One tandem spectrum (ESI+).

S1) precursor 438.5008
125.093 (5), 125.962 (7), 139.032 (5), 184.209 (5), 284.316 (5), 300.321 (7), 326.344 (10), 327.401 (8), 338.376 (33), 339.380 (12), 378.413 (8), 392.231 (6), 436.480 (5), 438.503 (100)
Tentative composition C30H64N+. A better scan would help confirm this. It comes off at 11.2 min.

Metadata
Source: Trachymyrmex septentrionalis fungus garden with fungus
Mass spectrometer: maXis
Extract: dichloromethane-methanol 2:1
Method: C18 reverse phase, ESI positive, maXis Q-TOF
Material: fungus garden
Strain: JKS1884
Data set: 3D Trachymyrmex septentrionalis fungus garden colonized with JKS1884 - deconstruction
